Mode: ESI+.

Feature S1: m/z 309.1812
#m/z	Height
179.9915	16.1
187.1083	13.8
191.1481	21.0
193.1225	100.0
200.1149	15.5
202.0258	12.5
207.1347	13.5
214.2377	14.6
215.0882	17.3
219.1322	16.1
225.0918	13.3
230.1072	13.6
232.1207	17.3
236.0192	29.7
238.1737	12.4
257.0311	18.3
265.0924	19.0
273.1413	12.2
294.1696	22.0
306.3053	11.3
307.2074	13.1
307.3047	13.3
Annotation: Best ion formula, uncertain: C16H25N2O4+. It comes off at 6.4 min.

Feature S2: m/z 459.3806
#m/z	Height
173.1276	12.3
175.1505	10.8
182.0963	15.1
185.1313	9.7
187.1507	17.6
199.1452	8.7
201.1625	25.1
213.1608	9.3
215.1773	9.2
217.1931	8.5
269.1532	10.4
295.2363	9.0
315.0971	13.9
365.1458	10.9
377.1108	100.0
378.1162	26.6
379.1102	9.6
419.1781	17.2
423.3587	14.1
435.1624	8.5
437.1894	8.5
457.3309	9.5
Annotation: Best ion formula, uncertain: C30H51O3+. A better scan would help confirm this. Some main peaks are unassigned, so the spectrum may be mixed. It comes off at 6.5 min.

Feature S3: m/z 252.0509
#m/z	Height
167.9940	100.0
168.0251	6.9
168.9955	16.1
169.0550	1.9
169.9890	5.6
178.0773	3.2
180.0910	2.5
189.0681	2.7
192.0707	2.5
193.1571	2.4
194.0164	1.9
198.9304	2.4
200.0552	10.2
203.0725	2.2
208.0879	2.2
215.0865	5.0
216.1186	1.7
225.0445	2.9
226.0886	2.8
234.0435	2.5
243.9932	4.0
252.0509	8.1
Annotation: Ranked ion formulas (unconfirmed): C12H14NOS2+, score 0.18. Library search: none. It comes off at 5.1 min.

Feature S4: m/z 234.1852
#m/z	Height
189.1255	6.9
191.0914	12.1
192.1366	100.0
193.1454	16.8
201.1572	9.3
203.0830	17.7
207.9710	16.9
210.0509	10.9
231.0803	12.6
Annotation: C15H24NO+; most likely C15H23NO as [M+H]+. No structure assigned. It comes off at 5.7 min.

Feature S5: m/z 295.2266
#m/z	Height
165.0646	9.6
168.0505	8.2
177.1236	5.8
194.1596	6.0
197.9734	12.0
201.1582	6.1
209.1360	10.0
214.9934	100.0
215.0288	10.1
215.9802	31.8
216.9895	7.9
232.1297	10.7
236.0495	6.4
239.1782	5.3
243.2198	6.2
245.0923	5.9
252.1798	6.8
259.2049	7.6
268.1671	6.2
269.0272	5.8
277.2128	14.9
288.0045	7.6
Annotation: Best ion formula, uncertain: C18H31O3+. Some main peaks are unassigned, so the spectrum may be mixed. It comes off at 5.9 min.

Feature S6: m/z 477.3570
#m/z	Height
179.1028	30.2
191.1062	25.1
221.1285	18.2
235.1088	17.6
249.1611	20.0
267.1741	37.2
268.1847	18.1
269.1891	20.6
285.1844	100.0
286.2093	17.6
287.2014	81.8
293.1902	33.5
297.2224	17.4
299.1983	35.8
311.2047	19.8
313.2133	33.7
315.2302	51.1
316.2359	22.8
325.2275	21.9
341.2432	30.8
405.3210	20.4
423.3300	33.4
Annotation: Best ion formula, uncertain: C29H49O5+. Some main peaks are unassigned, so the spectrum may be mixed. It comes off at 5.5 min.

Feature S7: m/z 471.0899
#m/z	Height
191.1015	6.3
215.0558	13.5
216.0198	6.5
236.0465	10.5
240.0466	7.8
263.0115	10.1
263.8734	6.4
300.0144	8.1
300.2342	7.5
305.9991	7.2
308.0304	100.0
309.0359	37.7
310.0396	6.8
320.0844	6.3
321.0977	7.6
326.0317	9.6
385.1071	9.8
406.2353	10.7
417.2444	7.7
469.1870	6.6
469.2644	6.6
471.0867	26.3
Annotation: Ion formula C21H20NaO11+; adduct and structure open. It comes off at 3.5 min.

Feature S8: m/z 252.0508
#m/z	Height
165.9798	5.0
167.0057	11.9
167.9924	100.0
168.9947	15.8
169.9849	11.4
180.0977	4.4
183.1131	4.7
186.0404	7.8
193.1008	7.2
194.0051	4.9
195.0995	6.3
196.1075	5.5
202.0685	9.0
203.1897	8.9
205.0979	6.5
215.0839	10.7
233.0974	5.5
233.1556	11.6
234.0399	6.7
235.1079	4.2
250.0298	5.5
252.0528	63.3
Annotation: Ranked ion formulas (unconfirmed): C11H10NO6+, score 0.44. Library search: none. It comes off at 5.9 min.

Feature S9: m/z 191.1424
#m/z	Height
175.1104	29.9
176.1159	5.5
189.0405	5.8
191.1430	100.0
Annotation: Ion formula C13H19O+; adduct and structure open. A better scan would help confirm this. It comes off at 4.9 min.

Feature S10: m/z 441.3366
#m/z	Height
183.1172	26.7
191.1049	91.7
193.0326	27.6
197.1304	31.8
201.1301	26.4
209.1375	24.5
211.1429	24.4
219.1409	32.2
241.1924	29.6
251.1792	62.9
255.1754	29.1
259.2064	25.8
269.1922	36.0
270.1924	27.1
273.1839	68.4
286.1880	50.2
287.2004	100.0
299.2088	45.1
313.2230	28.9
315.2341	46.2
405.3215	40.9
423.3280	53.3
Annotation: Ion formula C29H45O3+; adduct and structure open. It comes off at 5.5 min.

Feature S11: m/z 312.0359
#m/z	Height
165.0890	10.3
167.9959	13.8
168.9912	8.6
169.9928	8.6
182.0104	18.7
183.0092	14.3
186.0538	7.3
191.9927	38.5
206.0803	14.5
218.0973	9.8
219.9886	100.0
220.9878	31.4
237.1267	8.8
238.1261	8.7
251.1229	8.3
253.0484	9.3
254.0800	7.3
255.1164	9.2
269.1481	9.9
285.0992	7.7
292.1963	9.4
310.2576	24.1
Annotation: C13H14NO4S2+; most likely C13H13NO4S2 as [M+H]+. No structure assigned. (p = 0.81). It comes off at 5.8 min.
Peaks:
- 186.0538 C11H8NO2+
- 191.9927 C9H6NS2+
- 206.0803 C11H12NO3+
- 219.9886 C10H6NOS2+

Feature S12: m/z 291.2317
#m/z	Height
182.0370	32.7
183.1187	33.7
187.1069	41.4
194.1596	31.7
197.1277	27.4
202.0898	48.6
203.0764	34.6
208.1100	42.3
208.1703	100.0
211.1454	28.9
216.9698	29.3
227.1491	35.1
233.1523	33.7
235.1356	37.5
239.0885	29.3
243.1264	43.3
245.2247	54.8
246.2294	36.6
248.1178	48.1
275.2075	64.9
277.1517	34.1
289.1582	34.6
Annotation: Best ion formula, uncertain: C19H31O2+. It comes off at 5.5 min.

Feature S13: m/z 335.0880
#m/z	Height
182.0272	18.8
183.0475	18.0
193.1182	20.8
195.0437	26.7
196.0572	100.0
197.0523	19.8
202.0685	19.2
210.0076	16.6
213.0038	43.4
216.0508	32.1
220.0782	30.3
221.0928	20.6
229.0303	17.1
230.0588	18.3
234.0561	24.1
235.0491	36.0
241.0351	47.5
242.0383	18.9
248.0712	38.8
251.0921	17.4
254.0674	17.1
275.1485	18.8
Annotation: Best ion formula, uncertain: C18H16NaO5+. Another ion of the same compound would help confirm this. Some main peaks are unassigned, so the spectrum may be mixed. It comes off at 5.9 min.

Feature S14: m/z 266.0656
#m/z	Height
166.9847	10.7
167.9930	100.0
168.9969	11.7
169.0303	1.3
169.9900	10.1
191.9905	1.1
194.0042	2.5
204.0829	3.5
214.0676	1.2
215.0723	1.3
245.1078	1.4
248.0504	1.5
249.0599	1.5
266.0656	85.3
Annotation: Tentatively 2-(1,3-benzothiazol-2-ylsulfanyl)cyclohexan-1-ol, OC1CCCCC1Sc1nc2ccccc2s1 (C13H15NOS2, [M+H]+). Class: Benzothiazoles. A better scan would help confirm this. (p = 0.57). It comes off at 6.6 min.
Peaks:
- 166.9847 C7H5NS2+•
- 167.9930 C7H6NS2+
- 266.0656 C13H16NOS2+ (precursor)
Chance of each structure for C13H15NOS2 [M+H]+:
- 2-(1,3-benzothiazol-2-ylsulfanyl)cyclohexan-1-ol, OC1CCCCC1Sc1nc2ccccc2s1, p=57%
- other, p=43%

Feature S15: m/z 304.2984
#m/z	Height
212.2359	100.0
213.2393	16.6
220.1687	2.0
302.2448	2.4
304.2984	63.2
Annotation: Ion formula C21H38N+; adduct and structure open. A better scan would help confirm this. It comes off at 6.5 min.

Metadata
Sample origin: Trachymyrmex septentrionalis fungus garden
MS platform: maXis
Extract: dichloromethane/methanol
Method: C18 reversed phase, ESI, maXis Q-TOF
Material: fungus garden
Title: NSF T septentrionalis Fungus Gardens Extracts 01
